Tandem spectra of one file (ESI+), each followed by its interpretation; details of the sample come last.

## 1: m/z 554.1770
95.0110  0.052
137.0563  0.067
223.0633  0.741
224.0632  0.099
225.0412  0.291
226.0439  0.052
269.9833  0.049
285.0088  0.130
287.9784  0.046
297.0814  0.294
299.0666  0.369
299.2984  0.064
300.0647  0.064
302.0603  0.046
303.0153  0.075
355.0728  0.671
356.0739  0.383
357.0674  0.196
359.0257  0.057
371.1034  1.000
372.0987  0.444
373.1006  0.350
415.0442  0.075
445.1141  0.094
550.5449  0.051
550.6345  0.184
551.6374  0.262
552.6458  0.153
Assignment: Reads as siloxane background ion. Confidence 0.95. Observed at 5.4 min.

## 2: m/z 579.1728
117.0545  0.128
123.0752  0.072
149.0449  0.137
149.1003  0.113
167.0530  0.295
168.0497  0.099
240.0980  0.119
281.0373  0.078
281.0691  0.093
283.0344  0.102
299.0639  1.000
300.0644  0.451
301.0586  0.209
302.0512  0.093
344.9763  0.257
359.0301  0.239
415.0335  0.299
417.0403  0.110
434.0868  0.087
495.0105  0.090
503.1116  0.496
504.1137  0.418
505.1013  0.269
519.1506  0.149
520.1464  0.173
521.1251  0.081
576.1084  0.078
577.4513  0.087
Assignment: Reads as siloxane background ion. This scan alone may not settle the call. Confidence 0.93. Observed at 5.4 min.

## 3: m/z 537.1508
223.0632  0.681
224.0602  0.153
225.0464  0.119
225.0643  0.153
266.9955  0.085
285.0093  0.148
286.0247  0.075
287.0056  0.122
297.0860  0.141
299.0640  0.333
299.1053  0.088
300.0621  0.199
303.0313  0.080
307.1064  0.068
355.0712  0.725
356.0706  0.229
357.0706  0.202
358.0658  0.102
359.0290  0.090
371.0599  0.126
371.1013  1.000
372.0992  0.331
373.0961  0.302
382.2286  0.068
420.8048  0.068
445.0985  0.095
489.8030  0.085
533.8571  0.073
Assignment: Reads as siloxane background ion. Confidence 0.95. Observed at 5.4 min.

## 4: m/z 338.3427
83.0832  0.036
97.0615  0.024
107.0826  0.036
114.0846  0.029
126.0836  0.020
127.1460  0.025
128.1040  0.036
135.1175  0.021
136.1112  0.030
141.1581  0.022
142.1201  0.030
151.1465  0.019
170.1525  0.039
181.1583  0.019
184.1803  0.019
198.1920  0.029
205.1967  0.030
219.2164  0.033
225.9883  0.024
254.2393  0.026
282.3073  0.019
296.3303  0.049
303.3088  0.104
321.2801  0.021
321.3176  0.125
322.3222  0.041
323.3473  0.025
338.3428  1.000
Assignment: Ion formula probably C22H44NO+. Observed at 5.7 min.

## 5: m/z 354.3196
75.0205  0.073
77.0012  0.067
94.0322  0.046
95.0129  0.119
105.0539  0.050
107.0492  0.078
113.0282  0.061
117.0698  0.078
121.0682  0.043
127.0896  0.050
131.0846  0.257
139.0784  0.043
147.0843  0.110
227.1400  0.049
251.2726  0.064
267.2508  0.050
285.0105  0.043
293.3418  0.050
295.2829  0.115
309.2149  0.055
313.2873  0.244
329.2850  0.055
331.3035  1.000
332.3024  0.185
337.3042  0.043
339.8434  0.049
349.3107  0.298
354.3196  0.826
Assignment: By mass alone: 117.0698 C9H9+, 105.0539 C4H9O3+, 95.0129 C5H3O2+. Formula: undetermined. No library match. Observed at 5.7 min.

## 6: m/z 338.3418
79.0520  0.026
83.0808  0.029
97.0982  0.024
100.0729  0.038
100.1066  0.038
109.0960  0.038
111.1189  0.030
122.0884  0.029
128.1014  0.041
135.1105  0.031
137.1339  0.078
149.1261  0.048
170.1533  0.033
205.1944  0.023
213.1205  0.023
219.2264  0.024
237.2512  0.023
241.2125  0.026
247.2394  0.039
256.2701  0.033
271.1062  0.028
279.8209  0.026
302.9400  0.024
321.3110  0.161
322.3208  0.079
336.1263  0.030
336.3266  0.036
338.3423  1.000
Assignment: Ion formula probably C22H44NO+. Observed at 5.7 min.

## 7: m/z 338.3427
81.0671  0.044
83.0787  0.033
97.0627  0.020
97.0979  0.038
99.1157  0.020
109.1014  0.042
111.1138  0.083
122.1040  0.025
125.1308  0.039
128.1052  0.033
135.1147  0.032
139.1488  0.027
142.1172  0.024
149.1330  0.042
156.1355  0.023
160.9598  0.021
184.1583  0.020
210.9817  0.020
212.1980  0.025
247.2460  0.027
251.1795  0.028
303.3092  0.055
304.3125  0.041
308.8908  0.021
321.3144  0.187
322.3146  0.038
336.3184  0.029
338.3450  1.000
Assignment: Neutral losses: NH3 to 321.3144. By mass alone: 139.1488 C10H19+, 125.1308 C9H17+, 109.1014 C8H13+, 99.1157 C7H15+. Formula: undetermined. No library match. Observed at 5.7 min.

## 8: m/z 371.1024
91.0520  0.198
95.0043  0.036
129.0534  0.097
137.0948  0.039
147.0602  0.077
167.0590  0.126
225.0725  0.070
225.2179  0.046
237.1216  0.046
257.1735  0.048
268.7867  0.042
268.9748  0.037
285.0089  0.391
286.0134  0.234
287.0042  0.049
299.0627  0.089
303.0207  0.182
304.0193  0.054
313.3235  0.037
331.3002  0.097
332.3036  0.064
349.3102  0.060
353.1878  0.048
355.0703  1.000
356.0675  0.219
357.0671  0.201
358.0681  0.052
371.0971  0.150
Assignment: Reads as siloxane background ion. Confidence 0.95. Observed at 5.7 min.

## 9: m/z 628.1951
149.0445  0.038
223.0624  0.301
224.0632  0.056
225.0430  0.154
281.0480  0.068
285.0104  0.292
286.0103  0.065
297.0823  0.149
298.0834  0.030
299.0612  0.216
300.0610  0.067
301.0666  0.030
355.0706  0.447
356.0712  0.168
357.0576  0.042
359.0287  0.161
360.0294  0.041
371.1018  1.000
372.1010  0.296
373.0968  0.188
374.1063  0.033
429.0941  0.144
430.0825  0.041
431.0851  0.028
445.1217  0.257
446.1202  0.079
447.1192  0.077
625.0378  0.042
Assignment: Reads as siloxane background ion. Confidence 0.95. Observed at 5.7 min.

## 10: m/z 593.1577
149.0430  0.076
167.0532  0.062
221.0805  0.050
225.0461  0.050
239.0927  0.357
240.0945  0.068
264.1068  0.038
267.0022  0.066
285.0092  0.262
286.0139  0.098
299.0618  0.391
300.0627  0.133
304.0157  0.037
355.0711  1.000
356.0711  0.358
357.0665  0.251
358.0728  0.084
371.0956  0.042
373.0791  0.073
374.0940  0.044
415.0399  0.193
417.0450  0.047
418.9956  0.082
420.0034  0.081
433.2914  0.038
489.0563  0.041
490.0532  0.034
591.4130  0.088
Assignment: Reads as siloxane background ion. Confidence 0.95. Observed at 5.7 min.

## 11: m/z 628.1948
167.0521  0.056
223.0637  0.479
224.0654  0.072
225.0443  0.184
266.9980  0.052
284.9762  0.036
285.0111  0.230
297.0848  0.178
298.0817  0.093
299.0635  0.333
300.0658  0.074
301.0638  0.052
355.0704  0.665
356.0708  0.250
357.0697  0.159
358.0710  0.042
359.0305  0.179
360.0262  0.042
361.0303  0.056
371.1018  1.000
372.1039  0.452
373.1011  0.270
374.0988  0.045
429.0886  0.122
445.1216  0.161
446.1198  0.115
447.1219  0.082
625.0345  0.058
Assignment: Reads as siloxane background ion. Confidence 0.95. Observed at 5.7 min.

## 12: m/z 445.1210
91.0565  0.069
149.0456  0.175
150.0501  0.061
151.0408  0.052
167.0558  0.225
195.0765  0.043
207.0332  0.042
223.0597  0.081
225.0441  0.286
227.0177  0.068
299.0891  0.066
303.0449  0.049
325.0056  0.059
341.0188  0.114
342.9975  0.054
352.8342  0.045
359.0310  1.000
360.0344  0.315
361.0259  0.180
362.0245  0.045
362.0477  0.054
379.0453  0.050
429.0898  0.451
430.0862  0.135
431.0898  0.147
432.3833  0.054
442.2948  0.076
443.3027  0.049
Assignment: Reads as siloxane background ion. Confidence 0.95. Observed at 5.7 min.

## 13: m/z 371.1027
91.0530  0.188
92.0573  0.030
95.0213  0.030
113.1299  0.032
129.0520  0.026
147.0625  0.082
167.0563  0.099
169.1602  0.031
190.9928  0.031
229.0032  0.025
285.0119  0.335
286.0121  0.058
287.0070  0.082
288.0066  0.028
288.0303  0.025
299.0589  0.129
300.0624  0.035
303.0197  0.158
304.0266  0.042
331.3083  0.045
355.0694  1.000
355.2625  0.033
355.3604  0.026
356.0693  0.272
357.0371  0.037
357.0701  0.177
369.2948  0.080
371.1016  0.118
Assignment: Reads as siloxane background ion. Confidence 0.95. Observed at 5.8 min.

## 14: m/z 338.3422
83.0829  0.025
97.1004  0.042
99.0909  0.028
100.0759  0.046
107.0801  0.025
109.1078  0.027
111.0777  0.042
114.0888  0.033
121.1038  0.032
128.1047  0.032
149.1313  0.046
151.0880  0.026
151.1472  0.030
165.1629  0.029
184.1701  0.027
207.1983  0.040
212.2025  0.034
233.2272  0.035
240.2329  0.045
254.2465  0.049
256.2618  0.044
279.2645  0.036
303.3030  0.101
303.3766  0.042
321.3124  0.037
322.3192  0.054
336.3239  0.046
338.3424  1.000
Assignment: C22H44NO+; most likely C22H43NO as [M+H]+. No structure assigned. Observed at 5.8 min.

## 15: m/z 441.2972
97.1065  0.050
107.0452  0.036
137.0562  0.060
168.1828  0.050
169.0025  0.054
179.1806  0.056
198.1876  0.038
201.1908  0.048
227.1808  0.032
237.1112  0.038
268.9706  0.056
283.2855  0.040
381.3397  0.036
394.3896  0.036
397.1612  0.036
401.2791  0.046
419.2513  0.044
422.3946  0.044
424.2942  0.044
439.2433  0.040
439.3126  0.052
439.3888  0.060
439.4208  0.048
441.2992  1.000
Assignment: Ion formula probably C26H42NaO4+. Another ion of the same compound would help confirm this. Observed at 5.8 min.

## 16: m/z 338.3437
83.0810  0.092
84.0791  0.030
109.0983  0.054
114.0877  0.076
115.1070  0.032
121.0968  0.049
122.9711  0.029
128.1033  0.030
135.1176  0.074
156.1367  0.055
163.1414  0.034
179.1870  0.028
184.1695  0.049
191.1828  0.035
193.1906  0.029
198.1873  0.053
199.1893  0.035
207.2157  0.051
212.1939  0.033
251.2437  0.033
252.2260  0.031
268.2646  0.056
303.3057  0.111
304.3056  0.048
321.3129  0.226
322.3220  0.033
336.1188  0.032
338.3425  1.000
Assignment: Ion formula probably C22H44NO+. Observed at 5.8 min.

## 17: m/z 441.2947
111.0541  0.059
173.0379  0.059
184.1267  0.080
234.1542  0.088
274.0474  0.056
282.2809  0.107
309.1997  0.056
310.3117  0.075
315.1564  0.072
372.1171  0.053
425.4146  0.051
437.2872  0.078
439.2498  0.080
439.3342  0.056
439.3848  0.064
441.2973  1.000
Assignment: Ion formula probably C26H42NaO4+. Another ion of the same compound would help confirm this. Observed at 5.8 min.

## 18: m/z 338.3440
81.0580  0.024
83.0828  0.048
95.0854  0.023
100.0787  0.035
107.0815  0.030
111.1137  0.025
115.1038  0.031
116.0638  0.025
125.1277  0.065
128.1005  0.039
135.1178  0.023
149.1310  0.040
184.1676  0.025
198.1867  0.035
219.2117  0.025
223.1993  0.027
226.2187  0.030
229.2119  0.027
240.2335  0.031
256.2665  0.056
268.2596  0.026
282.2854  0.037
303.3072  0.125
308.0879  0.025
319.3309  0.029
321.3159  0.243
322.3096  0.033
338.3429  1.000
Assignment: Ion formula probably C22H44NO+. Observed at 5.8 min.

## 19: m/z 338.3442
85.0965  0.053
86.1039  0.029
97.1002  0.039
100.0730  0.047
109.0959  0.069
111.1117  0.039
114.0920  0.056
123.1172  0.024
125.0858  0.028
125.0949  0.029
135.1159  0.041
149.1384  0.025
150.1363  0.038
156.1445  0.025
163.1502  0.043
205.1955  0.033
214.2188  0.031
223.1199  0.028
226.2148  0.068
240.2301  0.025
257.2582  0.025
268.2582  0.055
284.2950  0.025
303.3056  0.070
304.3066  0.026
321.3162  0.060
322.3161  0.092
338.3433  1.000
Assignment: Ion formula probably C22H44NO+. Observed at 5.8 min.

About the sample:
Species: Homo sapiens
MS platform: maXis
Run type: standard
Project: DrugMetabolism
Tags: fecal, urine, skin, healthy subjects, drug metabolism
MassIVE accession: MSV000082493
